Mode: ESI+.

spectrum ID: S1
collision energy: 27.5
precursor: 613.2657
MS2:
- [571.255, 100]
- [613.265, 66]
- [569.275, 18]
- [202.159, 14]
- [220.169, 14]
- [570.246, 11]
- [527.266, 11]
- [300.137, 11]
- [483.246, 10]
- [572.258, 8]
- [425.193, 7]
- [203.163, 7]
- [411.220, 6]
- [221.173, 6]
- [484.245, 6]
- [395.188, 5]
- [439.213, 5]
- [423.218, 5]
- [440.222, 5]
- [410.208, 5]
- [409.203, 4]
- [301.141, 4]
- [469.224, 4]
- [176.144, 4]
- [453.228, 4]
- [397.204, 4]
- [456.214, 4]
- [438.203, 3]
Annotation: Precursor loses C2H2O to 571.255, C3H2O3 to 527.266.

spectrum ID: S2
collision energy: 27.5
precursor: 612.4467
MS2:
- [67.055, 100] [C5H7+]
- [81.071, 91] [C6H9+]
- [79.055, 64] [C6H7+]
- [501.355, 62]
- [91.055, 60] [C7H7+]
- [105.070, 57] [C8H9+]
- [93.070, 49] [C7H9+]
- [133.101, 48] [C10H13+]
- [585.271, 43]
- [69.071, 42] [C5H9+]
- [95.086, 41] [C7H11+]
- [335.257, 38]
- [71.050, 35] [C4H7O+]
- [333.241, 35]
- [109.101, 33] [C8H13+]
- [107.086, 27] [C8H11+]
- [595.254, 26]
- [259.205, 25]
- [301.202, 25] [C16H29O5+]
- [119.086, 24] [C9H11+]
- [83.086, 23] [C6H11+]
- [73.048, 23]
- [147.117, 22] [C11H15+]
- [527.373, 21] [C33H51O5+ loss of CH11NO3]
- [357.070, 21]
- [121.102, 20] [C9H13+]
- [145.101, 20] [C11H13+]
- [267.160, 19] [C15H23O4+]
Annotation: C34H62NO8+; most likely C34H58O8 as [M+NH4]+. No structure assigned. (p = 0.75).

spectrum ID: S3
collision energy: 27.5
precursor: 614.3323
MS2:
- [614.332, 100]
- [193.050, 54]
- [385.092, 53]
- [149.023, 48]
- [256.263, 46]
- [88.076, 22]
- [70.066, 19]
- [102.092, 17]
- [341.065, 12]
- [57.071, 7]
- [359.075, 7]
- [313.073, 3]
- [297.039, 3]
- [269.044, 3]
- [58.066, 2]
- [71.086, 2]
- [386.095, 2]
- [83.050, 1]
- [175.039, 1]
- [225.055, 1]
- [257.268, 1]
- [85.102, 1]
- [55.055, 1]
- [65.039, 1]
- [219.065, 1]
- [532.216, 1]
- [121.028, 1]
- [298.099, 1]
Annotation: Formula candidates: C34H48NO9+, score 0.76. Assuming C34H48NO9+: main product ions: 385.092 C20H17O8+, 341.065 C18H13O7+, 269.044 C15H9O5+, 256.263 C16H34NO+, 193.050 C10H9O4+, 149.023 C8H5O3+, 57.071 C4H9+.

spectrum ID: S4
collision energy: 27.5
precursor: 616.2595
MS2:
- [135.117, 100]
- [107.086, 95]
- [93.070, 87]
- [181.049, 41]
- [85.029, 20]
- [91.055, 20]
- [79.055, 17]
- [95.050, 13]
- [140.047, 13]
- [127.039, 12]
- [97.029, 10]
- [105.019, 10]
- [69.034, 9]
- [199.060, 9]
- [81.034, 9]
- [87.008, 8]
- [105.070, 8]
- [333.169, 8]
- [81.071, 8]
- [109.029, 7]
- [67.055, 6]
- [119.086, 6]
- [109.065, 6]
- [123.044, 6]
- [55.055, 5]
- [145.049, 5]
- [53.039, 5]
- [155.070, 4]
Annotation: Formula candidates: C28H42NO14+, score 0.80. If right, neutral C28H38O14, [M+NH4]+. Assuming C28H42NO14+: main product ions: 333.169 C19H25O5+, 199.060 C9H11O5+, 181.049 C9H9O4+, 155.070 C8H11O3+, 145.049 C6H9O4+, 135.117 C10H15+, 127.039 C6H7O3+, 123.044 C7H7O2+, 119.086 C9H11+, 109.065 C7H9O+, 109.029 C6H5O2+, 107.086 C8H11+, 105.070 C8H9+, 105.019 C3H5O4+, 97.029 C5H5O2+, 95.050 C6H7O+, 93.070 C7H9+, 91.055 C7H7+, 87.008 C3H3O3+, 85.029 C4H5O2+, 81.071 C6H9+, 81.034 C5H5O+, 79.055 C6H7+, 69.034 C4H5O+, 67.055 C5H7+, 55.055 C4H7+, 53.039 C4H5+.

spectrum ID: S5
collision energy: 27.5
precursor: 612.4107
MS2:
- [335.258, 100] [C21H35O3+]
- [133.101, 50] [C10H13+]
- [67.055, 48] [C5H7+]
- [317.159, 42] [C15H25O7+]
- [81.071, 41] [C6H9+]
- [109.102, 33] [C8H13+]
- [91.055, 33] [C7H7+]
- [93.070, 27] [C7H9+]
- [105.070, 27] [C8H9+]
- [577.372, 26]
- [151.112, 25] [C10H15O+]
- [95.086, 22] [C7H11+]
- [79.055, 22] [C6H7+]
- [215.127, 20] [C11H19O4+]
- [202.159, 18] [C14H20N+]
- [107.086, 17] [C8H11+]
- [253.143, 15] [C14H21O4+]
- [220.169, 15]
- [300.137, 13] [C18H20O4+•]
- [121.101, 12] [C9H13+]
- [161.096, 12] [C11H13O+]
- [69.071, 11] [C5H9+]
- [55.055, 10] [C4H7+]
- [261.222, 10] [C18H29O+]
- [179.106, 10] [C11H15O2+]
- [119.086, 9] [C9H11+]
- [57.034, 9] [C3H5O+]
- [123.117, 7] [C9H15+]
Annotation: Ion formula probably C33H58NO9+. (p = 0.66).

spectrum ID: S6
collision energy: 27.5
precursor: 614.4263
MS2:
- [89.060, 100]
- [67.055, 75] [C5H7+]
- [133.086, 66]
- [335.258, 52] [C21H35O3+]
- [81.071, 43] [C6H9+]
- [109.101, 41] [C8H13+]
- [79.055, 37] [C6H7+]
- [55.055, 32] [C4H7+]
- [93.070, 30] [C7H9+]
- [95.086, 30] [C7H11+]
- [229.143, 27] [C12H21O4+]
- [177.112, 25]
- [415.253, 25]
- [107.086, 22] [C8H11+]
- [572.257, 21]
- [91.055, 19] [C7H7+]
- [125.096, 15] [C8H13O+]
- [87.045, 13] [C4H7O2+]
- [121.101, 13] [C9H13+]
- [97.102, 13] [C7H13+]
- [570.278, 12]
- [69.071, 12] [C5H9+]
- [119.086, 12] [C9H11+]
- [83.086, 12] [C6H11+]
- [173.117, 11] [C9H17O3+]
- [105.070, 10] [C8H9+]
- [199.133, 10] [C11H19O3+]
- [85.029, 10] [C4H5O2+]
Annotation: Ion formula probably C33H60NO9+. (p = 0.59).

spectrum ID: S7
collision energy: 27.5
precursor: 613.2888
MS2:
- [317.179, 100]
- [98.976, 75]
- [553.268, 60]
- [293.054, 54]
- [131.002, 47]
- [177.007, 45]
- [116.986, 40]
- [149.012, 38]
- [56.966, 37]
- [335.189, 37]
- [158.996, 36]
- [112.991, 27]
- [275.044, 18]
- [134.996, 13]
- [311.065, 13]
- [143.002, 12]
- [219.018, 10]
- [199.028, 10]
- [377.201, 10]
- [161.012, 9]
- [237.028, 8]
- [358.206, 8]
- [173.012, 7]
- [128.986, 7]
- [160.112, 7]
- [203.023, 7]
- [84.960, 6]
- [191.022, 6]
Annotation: Precursor loses C2H4O2 to 553.268. By mass alone: 160.112 C11H14N+.

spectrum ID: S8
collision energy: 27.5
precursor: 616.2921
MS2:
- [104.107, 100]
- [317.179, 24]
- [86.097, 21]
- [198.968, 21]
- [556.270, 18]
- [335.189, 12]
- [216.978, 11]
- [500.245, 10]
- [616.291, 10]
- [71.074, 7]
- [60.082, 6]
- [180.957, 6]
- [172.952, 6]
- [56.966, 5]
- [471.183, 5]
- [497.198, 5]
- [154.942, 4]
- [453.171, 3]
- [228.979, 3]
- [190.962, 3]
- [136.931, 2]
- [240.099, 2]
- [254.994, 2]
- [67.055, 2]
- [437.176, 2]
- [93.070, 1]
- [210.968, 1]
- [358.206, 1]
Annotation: Precursor loses C2H4O2 to 556.270. By mass alone: 104.107 C5H14NO+, 86.097 C5H12N+. Commonly read as 104.107 (choline), though other structures fit.

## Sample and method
Source given for the study: Leonurus japonicus
Instrument: Q Exactive
Dataset: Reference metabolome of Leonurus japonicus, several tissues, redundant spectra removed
